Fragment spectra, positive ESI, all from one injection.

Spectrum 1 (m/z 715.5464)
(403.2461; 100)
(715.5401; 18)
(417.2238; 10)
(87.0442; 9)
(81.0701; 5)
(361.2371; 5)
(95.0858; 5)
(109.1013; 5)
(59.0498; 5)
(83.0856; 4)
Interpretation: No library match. Ranked ion formulas (unconfirmed): C39H75N2O9+ (score 0.14, explains 97%). Fragments with one fitting formula: 109.1013 C8H13+, 95.0858 C7H11+, 87.0442 C4H7O2+, 81.0701 C6H9+, 59.0498 C3H7O+. Elutes at 7.0 min.

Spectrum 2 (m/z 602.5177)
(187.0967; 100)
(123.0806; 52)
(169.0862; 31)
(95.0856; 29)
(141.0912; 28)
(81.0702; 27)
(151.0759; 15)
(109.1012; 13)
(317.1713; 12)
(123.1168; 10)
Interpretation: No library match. Ranked ion formulas (unconfirmed): C38H68NO4+ (score 0.40, explains 96%); C35H72NO4S+ (score 0.08, explains 92%). Fragments with one fitting formula: 123.1168 C9H15+, 109.1012 C8H13+, 95.0856 C7H11+, 81.0702 C6H9+. Elutes at 6.9 min.

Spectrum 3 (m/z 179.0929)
(119.0493; 100)
(137.0823; 97) "C6H9N4+ (loss of C2H2O)"
(58.0657; 37) "C3H8N+"
(91.0543; 29)
(95.0604; 20) "C5H7N2+ (loss of C3H4N2O)"
(179.0933; 18) "C8H11N4O+ (precursor)"
(120.0526; 15)
(92.0577; 3)
(96.0556; 3)
(121.0647; 3)
Interpretation: Ion formula C8H11N4O+; adduct and structure open. Estimated probability 0.99. Elutes at 6.9 min.

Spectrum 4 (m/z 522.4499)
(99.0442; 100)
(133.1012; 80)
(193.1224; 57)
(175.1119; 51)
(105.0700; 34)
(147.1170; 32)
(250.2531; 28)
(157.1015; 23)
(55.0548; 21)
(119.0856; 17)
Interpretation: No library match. Ranked ion formulas (unconfirmed): C32H60NO4+ (score 0.65, explains 100%). Assuming C32H60NO4+: assigned ions: 250.2531 C17H32N+, 193.1224 C12H17O2+, 175.1119 C12H15O+, 157.1015 C12H13+, 147.1170 C11H15+, 119.0856 C9H11+, 105.0700 C8H9+, 99.0442 C5H7O2+, 55.0548 C4H7+. Elutes at 6.9 min.

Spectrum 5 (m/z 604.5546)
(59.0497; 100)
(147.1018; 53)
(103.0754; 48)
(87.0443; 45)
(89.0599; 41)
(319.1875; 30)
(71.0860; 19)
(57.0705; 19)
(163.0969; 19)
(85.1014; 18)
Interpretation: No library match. Ranked ion formulas (unconfirmed): C35H74NO6+ (score 0.09, explains 84%). Fragments with one fitting formula: 89.0599 C4H9O2+, 87.0443 C4H7O2+, 85.1014 C6H13+, 71.0860 C5H11+, 59.0497 C3H7O+, 57.0705 C4H9+. Often a marker: 89.0599 (polyethylene glycol unit); isomers are possible. Elutes at 7.2 min.

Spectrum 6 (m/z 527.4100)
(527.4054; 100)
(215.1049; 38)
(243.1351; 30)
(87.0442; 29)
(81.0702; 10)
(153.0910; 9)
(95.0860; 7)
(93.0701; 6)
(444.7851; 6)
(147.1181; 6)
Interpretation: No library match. No formula scored well. Fragments with one fitting formula: 95.0860 C7H11+, 93.0701 C7H9+, 87.0442 C4H7O2+, 81.0702 C6H9+. Elutes at 7.0 min.

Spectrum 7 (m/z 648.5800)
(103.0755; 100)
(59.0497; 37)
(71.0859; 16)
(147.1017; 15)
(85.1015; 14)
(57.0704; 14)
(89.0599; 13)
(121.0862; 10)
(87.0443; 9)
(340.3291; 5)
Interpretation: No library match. Ranked ion formulas (unconfirmed): C37H78NO7+ (score 0.09, explains 94%). Fragments with one fitting formula: 89.0599 C4H9O2+, 87.0443 C4H7O2+, 85.1015 C6H13+, 71.0859 C5H11+, 59.0497 C3H7O+, 57.0704 C4H9+. Elutes at 7.0 min.

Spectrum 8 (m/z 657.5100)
(657.5079; 100) "C39H70NaO6+ (precursor)"
(317.1720; 89) "C17H26NaO4+"
(345.2036; 83) "C19H30NaO4+"
(345.2408; 77) "C20H34NaO3+"
(131.0341; 24) "C5H7O4+"
(59.0496; 19) "C3H7O+"
(95.0857; 12) "C7H11+"
(87.0442; 11) "C4H7O2+"
(72.0812; 11)
(319.2245; 10) "C18H32NaO3+"
Interpretation: Tentative composition C39H70NaO6+. Elutes at 7.1 min.

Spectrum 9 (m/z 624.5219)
(183.1018; 100) "C10H15O3+"
(195.1017; 66) "C11H15O3+"
(167.1069; 36) "C10H15O2+"
(277.1793; 35) "C17H25O3+"
(153.0912; 34) "C9H13O2+"
(295.1897; 30) "C17H27O4+"
(213.1123; 27) "C11H17O4+"
(165.0912; 26) "C10H13O2+"
(149.0962; 20) "C10H13O+"
(151.1119; 18) "C10H15O+"
Interpretation: Tentative composition C37H70NO6+. Estimated probability 0.52. Elutes at 7.0 min.

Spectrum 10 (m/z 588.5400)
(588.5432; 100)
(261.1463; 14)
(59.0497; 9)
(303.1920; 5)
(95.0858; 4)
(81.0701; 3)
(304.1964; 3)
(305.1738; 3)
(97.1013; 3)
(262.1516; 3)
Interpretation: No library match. No formula scored well. Fragments with one fitting formula: 97.1013 C7H13+, 95.0858 C7H11+, 81.0701 C6H9+, 59.0497 C3H7O+. Elutes at 7.0 min.

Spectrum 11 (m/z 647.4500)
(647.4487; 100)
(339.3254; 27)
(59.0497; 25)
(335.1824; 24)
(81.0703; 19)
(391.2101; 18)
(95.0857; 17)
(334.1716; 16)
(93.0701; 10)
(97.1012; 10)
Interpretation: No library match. Ranked ion formulas (unconfirmed): C36H64NaO8+ (score 0.23, explains 96%). Fragments with one fitting formula: 97.1012 C7H13+, 95.0857 C7H11+, 93.0701 C7H9+, 81.0703 C6H9+, 59.0497 C3H7O+. Elutes at 6.9 min.

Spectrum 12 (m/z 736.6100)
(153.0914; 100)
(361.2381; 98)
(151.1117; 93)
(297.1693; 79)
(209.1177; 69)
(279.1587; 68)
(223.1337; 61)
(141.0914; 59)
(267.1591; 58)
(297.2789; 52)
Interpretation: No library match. Ranked ion formulas (unconfirmed): C44H82NO7+ (score 0.78, explains 100%). Top candidate: [M+H]+ of C44H81NO7. Assuming C44H82NO7+: main product ions: 361.2381 C22H33O4+, 297.2789 C19H37O2+, 297.1693 C16H25O5+, 279.1587 C16H23O4+, 267.1591 C15H23O4+, 223.1337 C13H19O3+, 209.1177 C12H17O3+, 153.0914 C9H13O2+, 151.1117 C10H15O+, 141.0914 C8H13O2+. Elutes at 7.2 min.

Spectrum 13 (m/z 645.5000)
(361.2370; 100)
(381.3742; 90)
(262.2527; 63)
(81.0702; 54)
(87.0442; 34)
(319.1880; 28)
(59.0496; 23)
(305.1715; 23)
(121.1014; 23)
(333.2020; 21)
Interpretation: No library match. No formula scored well. Fragments with one fitting formula: 87.0442 C4H7O2+, 81.0702 C6H9+, 59.0496 C3H7O+. Elutes at 7.1 min.

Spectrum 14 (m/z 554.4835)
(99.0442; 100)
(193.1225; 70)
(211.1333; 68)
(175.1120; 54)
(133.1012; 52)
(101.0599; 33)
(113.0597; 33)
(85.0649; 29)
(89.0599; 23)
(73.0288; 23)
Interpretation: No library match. No formula scored well. Fragments with one fitting formula: 89.0599 C4H9O2+, 73.0288 C3H5O2+. Often a marker: 89.0599 (polyethylene glycol unit); isomers are possible. Elutes at 6.9 min.

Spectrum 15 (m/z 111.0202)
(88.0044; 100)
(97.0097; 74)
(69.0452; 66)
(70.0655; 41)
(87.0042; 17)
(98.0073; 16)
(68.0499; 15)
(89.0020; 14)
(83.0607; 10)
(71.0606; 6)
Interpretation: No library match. No formula scored well. Elutes at 7.2 min.

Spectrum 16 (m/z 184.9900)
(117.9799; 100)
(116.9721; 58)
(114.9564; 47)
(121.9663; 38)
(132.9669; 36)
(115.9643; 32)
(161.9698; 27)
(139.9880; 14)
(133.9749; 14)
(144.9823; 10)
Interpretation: Likely inorganic or metal-containing ion. Estimated probability 0.80. Elutes at 6.9 min.

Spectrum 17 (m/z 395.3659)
(395.3685; 100) "C29H47+ (precursor)"
(81.0702; 49) "C6H9+"
(145.1013; 47) "C11H13+"
(159.1171; 46) "C12H15+"
(95.0857; 29) "C7H11+"
(133.1013; 28)
(147.1170; 28) "C11H15+"
(71.0859; 22) "C5H11+"
(109.1014; 21) "C8H13+"
(85.1014; 19) "C6H13+"
Interpretation: Likely formula C29H50O2 ([M+H-2H2O]+, ion C29H47+). Estimated probability 0.86. Elutes at 6.9 min.

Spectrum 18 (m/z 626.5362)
(313.2735; 100) "C19H37O3+"
(183.1017; 86) "C10H15O3+"
(95.0856; 65) "C7H11+"
(81.0702; 59) "C6H9+"
(109.1012; 46) "C8H13+"
(184.1053; 46)
(195.1016; 42) "C11H15O3+"
(591.4988; 42) "C37H67O5+ (loss of H2O + NH3)"
(167.1071; 39) "C10H15O2+"
(153.0911; 38) "C9H13O2+"
Interpretation: Tentative composition C37H72NO6+. Estimated probability 0.56. Elutes at 7.1 min.
Candidates for C37H68O6 [M+NH4]+, with the chance of each: Longicoricin, CCCCCCCCCCCCCCC(O)C1CCC(C(O)CCCCC(O)CCCCCCCC2=CC(C)OC2=O)O1 0.04; 4-deoxyannomontacin, CCCCCCCCCCCCC(O)C1CCC(C(O)CCCCCCC(O)CCCCCCCC2=CC(C)OC2=O)O1 0.04; Tonkinecin, CCCCCCCCCCCCC(O)C1CCC(C(O)CCCCCCCCCCCC(O)CCC2=CC(C)OC2=O)O1 0.03; other 0.89

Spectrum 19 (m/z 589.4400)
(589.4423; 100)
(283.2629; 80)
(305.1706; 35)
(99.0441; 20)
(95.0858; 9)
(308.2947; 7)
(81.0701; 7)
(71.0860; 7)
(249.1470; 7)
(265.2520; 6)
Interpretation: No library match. No formula scored well. Fragments with one fitting formula: 95.0858 C7H11+, 81.0701 C6H9+, 71.0860 C5H11+. Elutes at 6.9 min.

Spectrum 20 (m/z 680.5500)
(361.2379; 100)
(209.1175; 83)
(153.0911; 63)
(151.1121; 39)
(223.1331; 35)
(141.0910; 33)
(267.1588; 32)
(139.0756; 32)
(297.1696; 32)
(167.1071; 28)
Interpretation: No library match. Ranked ion formulas (unconfirmed): C40H74NO7+ (score 0.21, explains 100%). Fragments with one fitting formula: 151.1121 C10H15O+. Elutes at 6.9 min.

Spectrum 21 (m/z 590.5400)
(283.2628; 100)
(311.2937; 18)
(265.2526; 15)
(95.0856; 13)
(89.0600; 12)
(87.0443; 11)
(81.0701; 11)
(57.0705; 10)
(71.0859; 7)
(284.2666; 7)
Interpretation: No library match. No formula scored well. Fragments with one fitting formula: 95.0856 C7H11+, 89.0600 C4H9O2+, 87.0443 C4H7O2+, 81.0701 C6H9+, 71.0859 C5H11+, 57.0705 C4H9+. Elutes at 7.0 min.

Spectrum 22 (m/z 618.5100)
(395.3679; 100) "C29H47+"
(159.1171; 22) "C12H15+"
(81.0702; 20) "C6H9+"
(133.1015; 19)
(145.1014; 17) "C11H13+"
(147.1169; 12) "C11H15+"
(95.0857; 11) "C7H11+"
(396.3711; 9)
(97.1013; 9) "C7H13+"
(57.0705; 9) "C4H9+"
Interpretation: Likely formula C38H64O5 ([M+NH4]+, ion C38H68NO5+). Estimated probability 0.78. Elutes at 6.9 min.

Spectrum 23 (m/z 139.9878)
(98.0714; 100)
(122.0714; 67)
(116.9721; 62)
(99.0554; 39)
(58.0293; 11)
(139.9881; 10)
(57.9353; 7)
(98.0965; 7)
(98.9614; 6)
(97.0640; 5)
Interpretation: Likely inorganic or metal-containing ion. This scan alone may not settle the call. Estimated probability 0.78. Elutes at 6.9 min.

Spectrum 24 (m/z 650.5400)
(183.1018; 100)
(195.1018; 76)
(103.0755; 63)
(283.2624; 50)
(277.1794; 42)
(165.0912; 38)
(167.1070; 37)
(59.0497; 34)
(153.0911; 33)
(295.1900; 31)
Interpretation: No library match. No formula scored well. Fragments with one fitting formula: 59.0497 C3H7O+. Elutes at 7.0 min.

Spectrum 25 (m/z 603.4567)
(319.1880; 100) "C17H28NaO4+"
(603.4587; 41) "C35H64NaO6+ (precursor)"
(339.3266; 35) "C22H43O2+"
(340.3295; 14)
(95.0855; 10) "C7H11+"
(320.1913; 9)
(87.0443; 9) "C4H7O2+"
(367.3574; 7) "C24H47O2+"
(321.3153; 6) "C22H41O+"
(57.0705; 6) "C4H9+"
Interpretation: Likely formula C35H64O6 ([M+Na]+, ion C35H64NaO6+). This scan alone may not settle the call. Estimated probability 0.70. Elutes at 7.1 min.

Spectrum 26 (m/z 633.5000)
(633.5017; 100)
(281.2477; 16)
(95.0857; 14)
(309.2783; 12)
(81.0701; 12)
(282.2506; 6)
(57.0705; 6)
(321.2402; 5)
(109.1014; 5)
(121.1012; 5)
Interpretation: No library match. Ranked ion formulas (unconfirmed): C34H70N2O6P+ (score 0.09, explains 91%). Fragments with one fitting formula: 109.1014 C8H13+, 95.0857 C7H11+, 81.0701 C6H9+, 57.0705 C4H9+. Elutes at 7.0 min.

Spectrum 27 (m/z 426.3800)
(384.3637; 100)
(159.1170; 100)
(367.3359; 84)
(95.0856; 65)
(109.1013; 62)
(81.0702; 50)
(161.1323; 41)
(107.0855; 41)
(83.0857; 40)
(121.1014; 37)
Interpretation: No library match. No formula scored well. Fragments with one fitting formula: 161.1323 C12H17+, 159.1170 C12H15+, 109.1013 C8H13+, 107.0855 C8H11+, 95.0856 C7H11+, 83.0857 C6H11+, 81.0702 C6H9+. Elutes at 6.9 min.

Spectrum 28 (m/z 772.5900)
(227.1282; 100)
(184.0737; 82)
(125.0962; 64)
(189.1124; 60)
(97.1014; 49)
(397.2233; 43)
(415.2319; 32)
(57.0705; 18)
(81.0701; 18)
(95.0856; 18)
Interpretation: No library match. No formula scored well. Fragments with one fitting formula: 97.1014 C7H13+, 95.0856 C7H11+, 81.0701 C6H9+, 57.0705 C4H9+. Elutes at 6.9 min.

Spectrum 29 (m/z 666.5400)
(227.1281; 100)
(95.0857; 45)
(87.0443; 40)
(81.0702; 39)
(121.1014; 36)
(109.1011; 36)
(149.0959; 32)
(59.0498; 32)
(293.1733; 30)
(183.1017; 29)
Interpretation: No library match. No formula scored well. Fragments with one fitting formula: 109.1011 C8H13+, 95.0857 C7H11+, 87.0443 C4H7O2+, 81.0702 C6H9+, 59.0498 C3H7O+. Elutes at 6.9 min.

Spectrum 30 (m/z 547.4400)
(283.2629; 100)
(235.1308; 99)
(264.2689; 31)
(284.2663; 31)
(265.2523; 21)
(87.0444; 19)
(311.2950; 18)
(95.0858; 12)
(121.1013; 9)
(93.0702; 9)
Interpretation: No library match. No formula scored well. Fragments with one fitting formula: 95.0858 C7H11+, 93.0702 C7H9+, 87.0444 C4H7O2+. Elutes at 7.0 min.

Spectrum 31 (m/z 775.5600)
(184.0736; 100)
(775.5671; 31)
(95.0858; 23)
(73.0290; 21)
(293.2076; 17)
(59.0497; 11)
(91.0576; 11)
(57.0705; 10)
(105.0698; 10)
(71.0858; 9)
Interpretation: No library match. No formula scored well. Fragments with one fitting formula: 105.0698 C8H9+, 95.0858 C7H11+, 73.0290 C3H5O2+, 71.0858 C5H11+, 59.0497 C3H7O+, 57.0705 C4H9+. Elutes at 7.0 min.

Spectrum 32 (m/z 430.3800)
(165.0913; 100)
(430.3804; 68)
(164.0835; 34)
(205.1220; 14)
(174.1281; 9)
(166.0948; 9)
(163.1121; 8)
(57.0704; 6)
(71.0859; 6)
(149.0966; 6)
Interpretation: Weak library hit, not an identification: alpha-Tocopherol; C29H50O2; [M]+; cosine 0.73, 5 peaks. No formula scored well. Fragments with one fitting formula: 174.1281 C12H16N+, 163.1121 C11H15O+, 149.0966 C10H13O+, 71.0859 C5H11+, 57.0704 C4H9+. Elutes at 7.1 min.

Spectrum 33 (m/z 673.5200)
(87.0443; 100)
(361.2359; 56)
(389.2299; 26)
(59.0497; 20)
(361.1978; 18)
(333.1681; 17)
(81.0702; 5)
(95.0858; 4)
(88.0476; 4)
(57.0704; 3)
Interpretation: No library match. No formula scored well. Fragments with one fitting formula: 87.0443 C4H7O2+, 81.0702 C6H9+, 59.0497 C3H7O+. Elutes at 7.1 min.

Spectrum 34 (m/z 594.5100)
(99.0442; 100) "C5H7O2+"
(310.3088; 100)
(211.1330; 95) "C12H19O3+"
(193.1227; 79) "C12H17O2+"
(264.2696; 55) "C18H34N+"
(175.1124; 47) "C12H15O+"
(133.1013; 41)
(101.0600; 32) "C5H9O2+"
(113.0598; 32) "C6H9O2+"
(311.3140; 32)
Interpretation: Tentative composition C36H68NO5+. This scan alone may not settle the call. Estimated probability 0.61. Elutes at 7.2 min.

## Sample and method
Source: Homo sapiens
Instrument: Q Exactive
Sample metadata: clinical group: healthy; extract: ethanol-water (9:1); method: C18 positive ESI, Q Exactive; material: nasal cavity
Data set: Amerindians UrbanizationGradient
Keywords: feces, urine, skin, urban
Accession: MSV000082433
